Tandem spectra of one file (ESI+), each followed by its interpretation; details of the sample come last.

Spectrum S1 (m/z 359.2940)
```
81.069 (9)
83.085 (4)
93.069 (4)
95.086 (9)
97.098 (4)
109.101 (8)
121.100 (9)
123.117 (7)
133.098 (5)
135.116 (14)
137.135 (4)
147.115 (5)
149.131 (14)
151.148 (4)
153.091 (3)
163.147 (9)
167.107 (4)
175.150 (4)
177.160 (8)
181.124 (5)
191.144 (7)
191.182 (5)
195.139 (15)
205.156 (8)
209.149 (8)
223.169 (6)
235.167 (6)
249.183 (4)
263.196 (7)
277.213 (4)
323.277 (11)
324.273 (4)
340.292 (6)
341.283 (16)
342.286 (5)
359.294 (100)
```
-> The ion is C24H39O2+. A better scan would help confirm this. RT 365 s.

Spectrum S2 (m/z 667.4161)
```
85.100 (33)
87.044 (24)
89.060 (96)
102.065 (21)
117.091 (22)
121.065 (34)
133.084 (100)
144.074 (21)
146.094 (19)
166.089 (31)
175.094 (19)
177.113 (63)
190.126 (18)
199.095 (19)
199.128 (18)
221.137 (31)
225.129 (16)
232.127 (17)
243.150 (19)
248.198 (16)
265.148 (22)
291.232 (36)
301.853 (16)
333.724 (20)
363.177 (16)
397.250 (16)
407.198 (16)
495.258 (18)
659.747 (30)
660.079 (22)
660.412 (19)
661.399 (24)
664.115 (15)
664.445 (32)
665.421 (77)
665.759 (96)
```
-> By mass alone: 121.065 C8H9O+, 117.091 C6H13O2+, 102.065 C3H8N3O+, 89.060 C4H9O2+, 87.044 C4H7O2+, 85.100 C6H13+. RT 365 s.

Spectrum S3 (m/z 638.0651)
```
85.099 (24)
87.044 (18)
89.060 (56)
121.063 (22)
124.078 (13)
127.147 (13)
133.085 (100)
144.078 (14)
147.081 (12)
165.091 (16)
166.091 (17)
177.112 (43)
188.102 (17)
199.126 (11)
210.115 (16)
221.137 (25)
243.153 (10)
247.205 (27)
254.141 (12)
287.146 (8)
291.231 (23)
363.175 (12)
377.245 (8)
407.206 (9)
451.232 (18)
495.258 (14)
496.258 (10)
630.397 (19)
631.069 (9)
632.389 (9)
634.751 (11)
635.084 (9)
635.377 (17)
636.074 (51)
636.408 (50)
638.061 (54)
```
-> By mass alone: 127.147 C9H19+, 89.060 C4H9O2+, 87.044 C4H7O2+. RT 366 s.

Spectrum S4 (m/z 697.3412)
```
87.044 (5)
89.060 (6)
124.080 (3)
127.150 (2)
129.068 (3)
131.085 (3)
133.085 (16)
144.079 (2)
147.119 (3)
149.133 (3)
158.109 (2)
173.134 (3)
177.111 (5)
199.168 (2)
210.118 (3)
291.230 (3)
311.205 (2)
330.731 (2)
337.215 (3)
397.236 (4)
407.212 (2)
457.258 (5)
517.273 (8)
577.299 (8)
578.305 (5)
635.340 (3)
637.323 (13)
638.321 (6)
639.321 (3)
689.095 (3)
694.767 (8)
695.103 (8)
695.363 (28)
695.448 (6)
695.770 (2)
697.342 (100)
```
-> Ion formula probably C33H54NaO14+. A better scan would help confirm this. Estimated probability 0.81. RT 364 s.
Peak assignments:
- 87.044 C4H7O2+
- 89.060 C4H9O2+
- 131.085 C10H11+
- 133.085 C6H13O3+
- 149.133 C11H17+
- 177.111 C8H17O4+
- 199.168 C12H23O2+
- 311.205 C14H31O7+
- 337.215 C23H29O2+
- 397.236 C23H34NaO4+
- 517.273 C27H42NaO8+
- 635.340 C32H52NaO11+
- 637.323 C33H49O12+
- 638.321 C31H51NaO12+•
- 697.342 precursor

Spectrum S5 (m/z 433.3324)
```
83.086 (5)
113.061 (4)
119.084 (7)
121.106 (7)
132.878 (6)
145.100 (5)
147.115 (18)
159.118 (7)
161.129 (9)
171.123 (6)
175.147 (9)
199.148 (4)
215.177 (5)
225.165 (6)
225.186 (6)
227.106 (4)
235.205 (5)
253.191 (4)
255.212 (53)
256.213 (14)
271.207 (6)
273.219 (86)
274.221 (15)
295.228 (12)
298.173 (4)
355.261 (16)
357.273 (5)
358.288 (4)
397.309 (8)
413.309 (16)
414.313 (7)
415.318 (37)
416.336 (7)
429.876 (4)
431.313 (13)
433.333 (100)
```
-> By mass alone: 145.100 C11H13+, 83.086 C6H11+. RT 362 s.

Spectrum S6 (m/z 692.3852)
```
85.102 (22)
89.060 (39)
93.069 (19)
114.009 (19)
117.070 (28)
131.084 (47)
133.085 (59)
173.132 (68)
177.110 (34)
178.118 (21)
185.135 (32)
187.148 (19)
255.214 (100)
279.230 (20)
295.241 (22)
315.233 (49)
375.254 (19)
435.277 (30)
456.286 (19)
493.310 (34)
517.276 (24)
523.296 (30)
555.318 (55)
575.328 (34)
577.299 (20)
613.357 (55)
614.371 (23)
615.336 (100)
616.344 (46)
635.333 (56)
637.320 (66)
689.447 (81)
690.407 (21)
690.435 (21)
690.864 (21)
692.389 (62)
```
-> By mass alone: 173.132 C13H17+, 117.070 C9H9+, 93.069 C7H9+, 89.060 C4H9O2+, 85.102 C6H13+. RT 361 s.

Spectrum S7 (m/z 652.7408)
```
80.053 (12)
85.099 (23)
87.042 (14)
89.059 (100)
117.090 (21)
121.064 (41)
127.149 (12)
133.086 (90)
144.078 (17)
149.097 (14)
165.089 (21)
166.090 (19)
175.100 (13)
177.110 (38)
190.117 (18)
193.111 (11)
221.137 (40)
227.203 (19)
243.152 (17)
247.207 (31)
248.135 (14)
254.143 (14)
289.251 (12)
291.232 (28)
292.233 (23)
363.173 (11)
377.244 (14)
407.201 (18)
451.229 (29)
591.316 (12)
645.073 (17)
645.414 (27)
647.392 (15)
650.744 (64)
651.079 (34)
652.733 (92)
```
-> By mass alone: 133.086 C6H13O3+, 89.059 C4H9O2+. RT 365 s.

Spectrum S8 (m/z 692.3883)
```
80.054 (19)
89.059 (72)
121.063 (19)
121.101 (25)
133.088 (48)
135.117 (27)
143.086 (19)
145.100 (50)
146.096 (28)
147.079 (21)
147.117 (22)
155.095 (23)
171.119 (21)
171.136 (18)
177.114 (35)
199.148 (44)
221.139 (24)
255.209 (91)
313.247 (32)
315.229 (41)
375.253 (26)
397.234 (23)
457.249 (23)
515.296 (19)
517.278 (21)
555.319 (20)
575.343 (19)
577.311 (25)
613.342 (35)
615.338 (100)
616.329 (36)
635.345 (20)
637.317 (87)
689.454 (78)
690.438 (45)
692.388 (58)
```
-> By mass alone: 147.117 C11H15+, 146.096 C10H12N+, 145.100 C11H13+, 143.086 C11H11+, 135.117 C10H15+, 121.101 C9H13+, 89.059 C4H9O2+. RT 363 s.

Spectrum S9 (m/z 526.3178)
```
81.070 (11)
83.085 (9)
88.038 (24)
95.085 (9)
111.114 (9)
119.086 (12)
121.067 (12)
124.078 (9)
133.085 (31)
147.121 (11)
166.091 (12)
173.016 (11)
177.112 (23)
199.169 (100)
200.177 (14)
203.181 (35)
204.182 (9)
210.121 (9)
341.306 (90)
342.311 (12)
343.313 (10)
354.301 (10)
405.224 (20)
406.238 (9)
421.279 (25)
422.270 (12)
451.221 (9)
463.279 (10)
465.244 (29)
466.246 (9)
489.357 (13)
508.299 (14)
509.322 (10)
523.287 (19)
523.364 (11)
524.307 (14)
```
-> A weak lead: LPS 18:0, C24H48NO9P, [M+H]+. Estimated probability 0.50. RT 364 s.
Peak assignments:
- 81.070 C6H9+
- 83.085 C6H11+
- 88.038 C3H6NO2+
- 95.085 C7H11+
- 119.086 C9H11+
- 133.085 C6H13O3+
- 177.112 C8H17O4+
- 199.169 C12H23O2+
- 341.306 C21H41O3+
- 405.224 C16H38O9P+
- 463.279 C23H44O7P+
- 508.299 C24H47NO8P+

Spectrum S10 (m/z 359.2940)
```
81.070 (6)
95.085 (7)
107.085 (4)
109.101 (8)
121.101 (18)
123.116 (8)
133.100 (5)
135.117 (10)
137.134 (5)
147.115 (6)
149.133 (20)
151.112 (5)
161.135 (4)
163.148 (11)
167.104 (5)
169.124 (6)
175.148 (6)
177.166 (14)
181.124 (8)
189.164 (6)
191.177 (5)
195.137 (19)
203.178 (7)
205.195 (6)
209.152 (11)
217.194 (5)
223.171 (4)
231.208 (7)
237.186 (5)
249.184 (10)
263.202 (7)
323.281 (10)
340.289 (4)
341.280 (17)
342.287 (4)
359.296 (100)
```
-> By mass alone: 163.148 C12H19+, 151.112 C10H15O+, 135.117 C10H15+, 133.100 C10H13+, 123.116 C9H15+, 121.101 C9H13+, 109.101 C8H13+, 107.085 C8H11+, 95.085 C7H11+, 81.070 C6H9+. RT 366 s.

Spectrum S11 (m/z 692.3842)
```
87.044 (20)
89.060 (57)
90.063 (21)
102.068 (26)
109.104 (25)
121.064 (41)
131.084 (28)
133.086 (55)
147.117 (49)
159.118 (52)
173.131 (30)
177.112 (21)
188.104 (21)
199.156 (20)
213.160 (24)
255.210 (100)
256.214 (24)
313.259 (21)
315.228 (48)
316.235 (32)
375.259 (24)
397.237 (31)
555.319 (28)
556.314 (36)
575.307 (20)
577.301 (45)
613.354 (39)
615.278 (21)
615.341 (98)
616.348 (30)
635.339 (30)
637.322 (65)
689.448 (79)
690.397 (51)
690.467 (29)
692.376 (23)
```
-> Ion formula probably C33H58NO14+. Estimated probability 0.69. RT 362 s.
Peak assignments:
- 87.044 C4H7O2+
- 89.060 C4H9O2+
- 121.064 C8H9O+
- 131.084 C10H11+
- 133.086 C6H13O3+
- 173.131 C13H17+
- 177.112 C8H17O4+
- 255.210 C19H27+
- 555.319 C32H45NO7+•
- 577.301 C31H45O10+
- 613.354 C32H53O11+
- 616.348 C27H54NO14+
- 692.376 precursor

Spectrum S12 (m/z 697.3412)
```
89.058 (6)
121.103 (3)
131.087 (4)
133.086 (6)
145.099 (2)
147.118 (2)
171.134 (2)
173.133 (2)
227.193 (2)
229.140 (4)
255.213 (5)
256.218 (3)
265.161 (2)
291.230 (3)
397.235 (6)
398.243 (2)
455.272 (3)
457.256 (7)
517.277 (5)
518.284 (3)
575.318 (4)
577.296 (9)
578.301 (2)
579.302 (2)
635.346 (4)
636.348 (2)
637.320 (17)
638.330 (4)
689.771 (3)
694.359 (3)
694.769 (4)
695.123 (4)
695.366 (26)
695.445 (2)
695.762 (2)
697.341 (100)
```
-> Ion formula probably C33H54NaO14+. A better scan would help confirm this. RT 362 s.

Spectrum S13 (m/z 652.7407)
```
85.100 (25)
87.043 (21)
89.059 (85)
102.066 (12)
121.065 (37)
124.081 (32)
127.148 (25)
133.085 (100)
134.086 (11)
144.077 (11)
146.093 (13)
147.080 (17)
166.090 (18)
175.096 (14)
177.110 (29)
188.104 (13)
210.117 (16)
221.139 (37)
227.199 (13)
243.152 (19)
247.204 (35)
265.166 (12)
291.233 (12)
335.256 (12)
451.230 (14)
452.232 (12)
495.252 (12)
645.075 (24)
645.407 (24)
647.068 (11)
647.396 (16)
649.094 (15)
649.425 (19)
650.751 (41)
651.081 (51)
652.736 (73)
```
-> By mass alone: 127.148 C9H19+, 121.065 C8H9O+, 89.059 C4H9O2+, 87.043 C4H7O2+. RT 366 s.

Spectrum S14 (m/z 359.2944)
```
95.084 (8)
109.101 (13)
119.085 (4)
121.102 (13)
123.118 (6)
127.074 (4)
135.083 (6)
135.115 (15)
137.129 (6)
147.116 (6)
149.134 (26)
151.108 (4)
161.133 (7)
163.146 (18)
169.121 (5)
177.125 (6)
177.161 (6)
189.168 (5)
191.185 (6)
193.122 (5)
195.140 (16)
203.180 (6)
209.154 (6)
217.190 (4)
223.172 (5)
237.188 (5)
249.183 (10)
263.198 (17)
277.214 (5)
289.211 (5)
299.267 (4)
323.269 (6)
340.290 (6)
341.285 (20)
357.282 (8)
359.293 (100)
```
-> The ion is C24H39O2+. A better scan would help confirm this. RT 364 s.

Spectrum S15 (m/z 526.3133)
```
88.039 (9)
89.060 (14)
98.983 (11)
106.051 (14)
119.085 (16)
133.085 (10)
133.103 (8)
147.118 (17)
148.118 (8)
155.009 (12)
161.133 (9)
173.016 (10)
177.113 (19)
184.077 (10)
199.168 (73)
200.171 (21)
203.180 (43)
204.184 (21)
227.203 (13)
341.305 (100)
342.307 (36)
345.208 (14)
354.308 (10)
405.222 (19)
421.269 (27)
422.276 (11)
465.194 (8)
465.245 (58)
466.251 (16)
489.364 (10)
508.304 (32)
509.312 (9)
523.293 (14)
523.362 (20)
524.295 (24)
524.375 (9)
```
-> A weak lead: LPS 18:0, C24H48NO9P, [M+H]+. Estimated probability 0.51. RT 363 s.
Peak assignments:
- 88.039 C3H6NO2+
- 89.060 C4H9O2+
- 119.085 C9H11+
- 133.085 C6H13O3+
- 155.009 C3H8O5P+
- 161.133 C12H17+
- 177.113 C11H15NO+•
- 199.168 C12H23O2+
- 203.180 C15H23+
- 341.305 C21H41O3+
- 405.222 C16H38O9P+
- 421.269 C21H42O6P+
- 508.304 C24H47NO8P+

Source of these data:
Sample origin: Homo sapiens
MS platform: maXis
Preparation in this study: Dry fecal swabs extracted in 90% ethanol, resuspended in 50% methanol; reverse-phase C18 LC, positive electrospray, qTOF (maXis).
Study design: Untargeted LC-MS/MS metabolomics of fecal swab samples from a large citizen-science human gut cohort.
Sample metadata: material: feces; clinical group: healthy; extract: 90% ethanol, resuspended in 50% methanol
Title: AmericanGut3K dataset
Keywords: Fecal
